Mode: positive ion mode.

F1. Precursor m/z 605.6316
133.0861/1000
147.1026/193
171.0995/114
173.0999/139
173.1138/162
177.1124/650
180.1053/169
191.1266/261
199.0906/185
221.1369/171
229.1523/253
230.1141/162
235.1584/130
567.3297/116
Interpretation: Fragments with one fitting formula: 133.0861 C6H13O3+. Retention time: 407 s.

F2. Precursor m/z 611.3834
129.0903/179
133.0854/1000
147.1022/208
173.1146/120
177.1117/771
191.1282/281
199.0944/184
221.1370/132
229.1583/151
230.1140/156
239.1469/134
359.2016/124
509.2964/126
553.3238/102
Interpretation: Tentatively CCCCCCCCC=CCCCCCCCCOCCOCCOCCOCCOCCOC(=O)CS(=O)(=O)O or a related isomer (C30H58O10S, [M+H]+). This scan alone may not settle the call. Confidence 0.63. Retention time: 408 s.
Structure candidates for C30H58O10S [M+H]+, most likely first: CCCCCCCCC=CCCCCCCCCOCCOCCOCCOCCOCCOC(=O)CS(=O)(=O)O: 63% | other: 37%
Peak assignments: m/z 239.1469 C14H23OS+ | m/z 229.1583 C16H21O+ | m/z 191.1282 C9H19O4+ | m/z 177.1117 C8H17O4+ | m/z 147.1022 C7H15O3+ | m/z 133.0854 C6H13O3+ | m/z 129.0903 C7H13O2+

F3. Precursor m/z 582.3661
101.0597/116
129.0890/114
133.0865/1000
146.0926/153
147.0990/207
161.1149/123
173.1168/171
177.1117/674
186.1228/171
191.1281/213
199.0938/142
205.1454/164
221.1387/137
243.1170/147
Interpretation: Fragments with one fitting formula: 173.1168 C9H17O3+, 146.0926 C5H12N3O2+, 101.0597 C5H9O2+. Retention time: 409 s.

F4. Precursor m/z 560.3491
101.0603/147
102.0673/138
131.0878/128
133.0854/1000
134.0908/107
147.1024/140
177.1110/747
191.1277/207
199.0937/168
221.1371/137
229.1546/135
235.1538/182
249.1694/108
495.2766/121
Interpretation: Fragments with one fitting formula: 133.0854 C6H13O3+. Retention time: 409 s.

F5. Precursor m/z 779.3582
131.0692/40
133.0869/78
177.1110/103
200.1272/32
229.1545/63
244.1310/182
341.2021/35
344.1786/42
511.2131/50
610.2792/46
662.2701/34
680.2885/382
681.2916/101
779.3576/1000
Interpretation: Best ion formula, uncertain: C37H52N6NaO11+. This ion alone may not settle the call. Confidence 0.76. Retention time: 411 s.
Peak assignments: m/z 779.3576 C37H52N6NaO11+ precursor | m/z 680.2885 C32H43N5NaO10+ (loss of C5H9NO) | m/z 344.1786 C13H27N3NaO6+ | m/z 244.1310 C13H19NNaO2+ | m/z 229.1545 C11H21N2O3+ | m/z 200.1272 C10H18NO3+

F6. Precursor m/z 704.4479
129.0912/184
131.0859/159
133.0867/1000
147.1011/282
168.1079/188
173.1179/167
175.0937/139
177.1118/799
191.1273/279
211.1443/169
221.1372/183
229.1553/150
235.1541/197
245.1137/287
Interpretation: Fragments with one fitting formula: 147.1011 C7H15O3+, 131.0859 C10H11+, 129.0912 C7H13O2+. Retention time: 411 s.

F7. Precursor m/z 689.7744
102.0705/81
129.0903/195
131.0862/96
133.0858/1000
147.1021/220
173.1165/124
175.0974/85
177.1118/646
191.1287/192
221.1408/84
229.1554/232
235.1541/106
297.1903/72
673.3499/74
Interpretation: Fragments with one fitting formula: 133.0858 C6H13O3+. Retention time: 411 s.

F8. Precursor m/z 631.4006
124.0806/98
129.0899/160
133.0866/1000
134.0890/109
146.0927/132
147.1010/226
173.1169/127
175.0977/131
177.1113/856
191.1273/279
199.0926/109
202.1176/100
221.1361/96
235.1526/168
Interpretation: Fragments with one fitting formula: 173.1169 C9H17O3+, 147.1010 C7H15O3+, 146.0927 C5H12N3O2+. Retention time: 414 s.

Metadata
Organism or sample type: Cutibacterium acnes
Instrument: maXis
Run details: strain: KPA171202; extract: methanol-water (4:1); treatment: monoculture; material: culture XAD16 extract; method: C18 reversed phase, maXis Q-TOF, ESI positive; medium: BHI with XAD16; setting: anaerobic
Title: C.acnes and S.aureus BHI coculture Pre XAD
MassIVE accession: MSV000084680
